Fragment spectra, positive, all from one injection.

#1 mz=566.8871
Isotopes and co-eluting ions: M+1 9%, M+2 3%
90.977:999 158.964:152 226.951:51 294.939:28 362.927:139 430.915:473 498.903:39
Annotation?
Reads as inorganic or metal-containing ion. Elutes at 11.2 min. CE 53.

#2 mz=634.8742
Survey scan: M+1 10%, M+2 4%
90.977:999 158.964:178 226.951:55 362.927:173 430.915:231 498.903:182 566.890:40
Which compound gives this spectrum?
Reads as inorganic or metal-containing ion. Elutes at 11.2 min. CE 53.

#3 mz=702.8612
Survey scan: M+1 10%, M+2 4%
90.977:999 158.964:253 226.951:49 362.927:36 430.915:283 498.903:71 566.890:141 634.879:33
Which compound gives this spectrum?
Probably not a sample metabolite as such: salt cluster ion, C10H10O20Na11+. Elutes at 11.2 min. CE 53.

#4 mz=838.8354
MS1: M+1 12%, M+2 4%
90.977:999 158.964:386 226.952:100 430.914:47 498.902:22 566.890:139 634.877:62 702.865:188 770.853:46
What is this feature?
Probably not a sample metabolite as such: salt cluster ion, C12H8O20F6Na11+. Elutes at 11.2 min. CE 53.

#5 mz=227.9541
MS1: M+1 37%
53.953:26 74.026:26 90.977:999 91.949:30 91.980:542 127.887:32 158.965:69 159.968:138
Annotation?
Reads as inorganic or metal-containing ion. Elutes at 11.2 min. CE 53.

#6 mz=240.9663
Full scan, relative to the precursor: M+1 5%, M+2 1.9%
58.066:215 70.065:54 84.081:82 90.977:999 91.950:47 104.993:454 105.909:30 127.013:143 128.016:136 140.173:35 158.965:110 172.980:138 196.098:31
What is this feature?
Probably not a sample metabolite as such: salt cluster ion, C4H3O4F3Na3+. Elutes at 11.3 min. CE 53.

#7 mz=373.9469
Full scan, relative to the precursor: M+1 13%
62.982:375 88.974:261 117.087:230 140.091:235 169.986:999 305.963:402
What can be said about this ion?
Reads as inorganic or metal-containing ion. Elutes at 11.3 min. CE 53.

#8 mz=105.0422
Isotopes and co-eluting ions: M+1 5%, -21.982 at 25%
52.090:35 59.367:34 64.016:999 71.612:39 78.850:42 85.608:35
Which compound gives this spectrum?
Ion formula probably C4H6N2Na+. A better scan would help confirm this. Elutes at 11.4 min. CE 53.
Fragment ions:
  64.016 = C2H3NNa+

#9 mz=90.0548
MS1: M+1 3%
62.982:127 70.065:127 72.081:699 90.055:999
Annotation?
Ion formula probably C3H8NO2+. May be an in-source fragment. Elutes at 11.4 min. CE 53.

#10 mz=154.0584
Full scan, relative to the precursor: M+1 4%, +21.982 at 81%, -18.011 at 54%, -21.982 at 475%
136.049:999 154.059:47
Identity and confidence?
Tentatively Creatine, CN(CC(=O)O)C(=N)N (C4H9N3O2, [M+Na]+). Likely class: Carboxylic acids and derivatives. A better scan would help confirm this. Elutes at 11.4 min. CE 53.
Possible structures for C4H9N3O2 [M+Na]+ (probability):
  Creatine, CN(CC(=O)O)C(=N)N (69%)
  2-carbamimidamidopropanoic acid, CC(NC(=N)N)C(=O)O (6%)
  something else (25%)
Fragment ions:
  154.059 = precursor
  136.049 = C4H7N3NaO+

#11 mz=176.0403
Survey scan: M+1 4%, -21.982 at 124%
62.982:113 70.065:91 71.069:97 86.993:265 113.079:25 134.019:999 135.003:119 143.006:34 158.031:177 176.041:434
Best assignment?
Mass differences fit H2O to 158.031. No confident formula. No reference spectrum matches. Elutes at 11.4 min. CE 53.

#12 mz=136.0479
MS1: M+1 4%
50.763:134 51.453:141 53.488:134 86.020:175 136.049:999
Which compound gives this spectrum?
The ion is C4H7N3NaO+. This ion alone may not settle the call. Elutes at 11.4 min. CE 53.

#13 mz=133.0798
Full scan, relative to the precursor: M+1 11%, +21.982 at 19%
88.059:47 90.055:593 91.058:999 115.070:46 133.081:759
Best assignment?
The ion is C4H10N3O2+. What was isolated is the M+1 isotope of that ion. Elutes at 11.4 min. CE 53.

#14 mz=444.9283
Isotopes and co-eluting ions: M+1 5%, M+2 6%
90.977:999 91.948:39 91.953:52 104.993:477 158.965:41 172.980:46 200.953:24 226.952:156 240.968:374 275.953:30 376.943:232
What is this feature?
Reads as inorganic or metal-containing ion. Elutes at 11.4 min. CE 53.

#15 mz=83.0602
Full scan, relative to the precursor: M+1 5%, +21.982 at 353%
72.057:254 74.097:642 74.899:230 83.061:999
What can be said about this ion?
Ion formula probably C4H7N2+. Much of the strong signal is not assigned to this ion. Elutes at 11.4 min. CE 53.

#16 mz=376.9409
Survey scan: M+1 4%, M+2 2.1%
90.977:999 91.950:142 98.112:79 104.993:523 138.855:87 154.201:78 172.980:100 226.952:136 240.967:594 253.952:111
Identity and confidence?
Probably not a sample metabolite as such: salt cluster ion, C6H3O6F6Na4+. Elutes at 11.4 min. CE 53.

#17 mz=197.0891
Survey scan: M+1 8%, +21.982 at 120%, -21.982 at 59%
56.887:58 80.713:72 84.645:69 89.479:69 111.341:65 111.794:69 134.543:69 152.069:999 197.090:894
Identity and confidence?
Ion formula probably C7H14N2NaO3+. A better scan would help confirm this. Elutes at 11.4 min. CE 53.
Possible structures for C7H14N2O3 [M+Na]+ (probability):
  N-Alpha-Acetyl-Ornithine, CC(=O)NC(CCCN)C(=O)O (8%)
  N-epsilon-Formyl-L-lysine, NC(CCCCNC=O)C(=O)O (3%)
  something else (89%)
Fragment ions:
  197.090 = precursor
  152.069 = C6H11NNaO2+

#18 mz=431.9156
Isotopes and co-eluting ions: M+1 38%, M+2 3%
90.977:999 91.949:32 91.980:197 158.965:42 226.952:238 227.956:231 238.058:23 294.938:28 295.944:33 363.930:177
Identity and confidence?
Reads as inorganic or metal-containing ion. Elutes at 11.5 min. CE 53.

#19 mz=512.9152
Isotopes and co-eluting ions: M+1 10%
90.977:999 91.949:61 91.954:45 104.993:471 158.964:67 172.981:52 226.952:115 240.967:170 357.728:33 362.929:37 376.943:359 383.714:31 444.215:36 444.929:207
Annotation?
Reads as inorganic or metal-containing ion. Elutes at 11.5 min. CE 53.

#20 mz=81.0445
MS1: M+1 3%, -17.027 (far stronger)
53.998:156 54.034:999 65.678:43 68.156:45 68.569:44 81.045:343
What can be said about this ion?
C4H5N2+; most likely C4H4N2 as [M+H]+. No structure assigned. Elutes at 11.5 min. CE 53.
Possible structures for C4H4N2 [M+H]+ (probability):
  Pyrimidine, c1cncnc1 (29%)
  Pyridazine, c1ccnnc1 (7%)
  Pyrazine, c1cnccn1 (7%)
  something else (57%)
Fragment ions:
  81.045 = precursor
  54.034 = C3H4N+

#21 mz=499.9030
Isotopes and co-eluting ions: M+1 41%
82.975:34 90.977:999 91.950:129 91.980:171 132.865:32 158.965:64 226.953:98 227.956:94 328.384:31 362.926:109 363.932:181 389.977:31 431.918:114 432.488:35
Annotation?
Reads as inorganic or metal-containing ion. Elutes at 11.5 min. CE 53.

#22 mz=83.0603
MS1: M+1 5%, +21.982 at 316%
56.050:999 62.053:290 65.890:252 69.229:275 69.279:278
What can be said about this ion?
C4H7N2+; most likely C4H6N2 as [M+H]+. No structure assigned. Much of the strong signal is not assigned to this ion. Elutes at 11.5 min. CE 53.

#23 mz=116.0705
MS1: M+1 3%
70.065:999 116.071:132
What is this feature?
C5H10NO2+; most likely C5H9NO2 as [M+H]+. No structure assigned. Elutes at 11.5 min. CE 53.
Possible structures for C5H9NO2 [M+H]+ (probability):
  Proline, O=C(O)C1CCCN1 (34%)
  Allylglycine, C=CCC(N)C(=O)O (3%)
  something else (63%)
Fragment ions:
  116.071 = precursor
  70.065 = C4H8N+

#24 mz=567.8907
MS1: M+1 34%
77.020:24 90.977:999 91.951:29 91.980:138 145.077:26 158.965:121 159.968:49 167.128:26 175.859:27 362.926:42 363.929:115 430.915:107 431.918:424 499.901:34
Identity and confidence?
Reads as inorganic or metal-containing ion. Elutes at 11.5 min. CE 53.

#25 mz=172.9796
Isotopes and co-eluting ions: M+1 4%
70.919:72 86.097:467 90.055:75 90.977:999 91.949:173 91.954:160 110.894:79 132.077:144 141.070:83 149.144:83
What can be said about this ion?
Probably not a sample metabolite as such: salt cluster ion, C3H4O4Na3+. A better scan would help confirm this. Elutes at 11.5 min. CE 53.

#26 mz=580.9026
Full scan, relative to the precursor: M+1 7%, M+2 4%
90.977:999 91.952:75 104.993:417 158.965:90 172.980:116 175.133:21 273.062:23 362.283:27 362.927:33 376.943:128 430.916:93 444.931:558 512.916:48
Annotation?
Reads as inorganic or metal-containing ion. Elutes at 11.5 min. CE 53.

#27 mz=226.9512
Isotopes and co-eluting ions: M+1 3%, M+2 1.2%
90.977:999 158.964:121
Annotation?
Probably not a sample metabolite as such: salt cluster ion, C3HO4F3Na3+. Elutes at 11.6 min. CE 53.

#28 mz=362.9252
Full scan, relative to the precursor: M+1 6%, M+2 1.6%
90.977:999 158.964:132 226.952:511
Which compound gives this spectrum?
Reads as inorganic or metal-containing ion. Elutes at 11.6 min. CE 53.

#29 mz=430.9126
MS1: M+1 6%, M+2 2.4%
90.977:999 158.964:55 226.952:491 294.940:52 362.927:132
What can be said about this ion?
Reads as inorganic or metal-containing ion. Elutes at 11.6 min. CE 53.

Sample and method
Organism: Rattus norvegicus
Acquired on: Thermo Q Exactive Orbitrap
Health: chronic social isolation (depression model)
Time: 3 weeks treatment
Material: serum
Treatment: fluoxetine
Dose: 15 mg/kg/day
Sample metadata: group: Chronic social isolation
Data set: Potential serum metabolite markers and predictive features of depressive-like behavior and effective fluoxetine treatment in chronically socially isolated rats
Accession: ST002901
